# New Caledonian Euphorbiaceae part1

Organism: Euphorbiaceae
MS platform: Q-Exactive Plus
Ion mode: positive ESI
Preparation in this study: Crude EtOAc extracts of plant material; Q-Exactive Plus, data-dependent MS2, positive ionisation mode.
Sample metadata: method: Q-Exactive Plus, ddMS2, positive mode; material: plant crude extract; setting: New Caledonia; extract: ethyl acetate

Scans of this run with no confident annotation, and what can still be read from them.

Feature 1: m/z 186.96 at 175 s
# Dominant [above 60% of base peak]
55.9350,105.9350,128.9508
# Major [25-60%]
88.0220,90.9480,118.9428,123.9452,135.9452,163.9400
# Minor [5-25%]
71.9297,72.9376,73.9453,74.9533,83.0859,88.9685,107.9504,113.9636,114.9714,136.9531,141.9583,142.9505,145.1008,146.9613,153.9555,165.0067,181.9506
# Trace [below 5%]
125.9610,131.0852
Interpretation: Likely inorganic or metal-containing ion.

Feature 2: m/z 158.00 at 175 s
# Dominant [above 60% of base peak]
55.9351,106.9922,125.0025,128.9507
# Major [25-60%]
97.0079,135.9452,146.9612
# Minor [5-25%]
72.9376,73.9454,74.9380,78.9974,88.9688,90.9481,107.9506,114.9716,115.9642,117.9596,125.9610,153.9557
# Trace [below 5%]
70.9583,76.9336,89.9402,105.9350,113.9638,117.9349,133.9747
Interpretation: Likely inorganic or metal-containing ion.

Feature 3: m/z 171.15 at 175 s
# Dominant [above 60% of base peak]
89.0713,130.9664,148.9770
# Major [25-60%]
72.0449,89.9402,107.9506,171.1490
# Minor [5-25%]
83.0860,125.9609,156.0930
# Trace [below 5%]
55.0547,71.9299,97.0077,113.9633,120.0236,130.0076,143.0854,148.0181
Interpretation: By mass alone: 89.0713 C3H9N2O+, 83.0860 C6H11+, 72.0449 C3H6NO+.

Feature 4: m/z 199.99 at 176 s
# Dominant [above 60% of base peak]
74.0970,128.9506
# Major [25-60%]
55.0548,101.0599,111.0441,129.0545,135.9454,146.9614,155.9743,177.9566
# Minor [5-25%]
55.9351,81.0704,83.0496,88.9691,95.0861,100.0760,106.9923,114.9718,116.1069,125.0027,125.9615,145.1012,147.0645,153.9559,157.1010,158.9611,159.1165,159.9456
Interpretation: Reads as iron adduct ion (FeC4H13O3Cl+). This scan alone may not settle the call.

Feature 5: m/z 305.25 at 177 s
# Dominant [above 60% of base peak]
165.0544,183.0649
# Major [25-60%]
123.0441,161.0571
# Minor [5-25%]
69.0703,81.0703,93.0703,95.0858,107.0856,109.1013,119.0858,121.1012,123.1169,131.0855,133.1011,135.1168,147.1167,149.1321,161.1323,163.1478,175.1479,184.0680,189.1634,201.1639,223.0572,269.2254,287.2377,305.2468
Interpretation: By mass alone: 95.0858 C7H11+, 93.0703 C7H9+, 81.0703 C6H9+, 69.0703 C5H9+.

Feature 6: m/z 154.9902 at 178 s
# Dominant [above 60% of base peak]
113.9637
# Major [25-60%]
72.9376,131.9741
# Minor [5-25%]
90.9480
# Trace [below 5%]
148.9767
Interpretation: Likely inorganic or metal-containing ion.

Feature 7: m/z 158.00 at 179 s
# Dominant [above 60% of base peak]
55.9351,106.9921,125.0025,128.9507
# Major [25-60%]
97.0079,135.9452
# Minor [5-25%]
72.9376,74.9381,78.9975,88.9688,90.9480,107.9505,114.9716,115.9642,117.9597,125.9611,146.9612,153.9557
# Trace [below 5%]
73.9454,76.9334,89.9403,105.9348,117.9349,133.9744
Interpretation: Likely inorganic or metal-containing ion.

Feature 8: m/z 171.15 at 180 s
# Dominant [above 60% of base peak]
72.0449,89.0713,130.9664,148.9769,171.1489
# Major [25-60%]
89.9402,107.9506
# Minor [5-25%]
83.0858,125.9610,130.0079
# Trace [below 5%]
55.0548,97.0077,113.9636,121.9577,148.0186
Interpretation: By mass alone: 89.0713 C3H9N2O+, 83.0858 C6H11+, 72.0449 C3H6NO+.
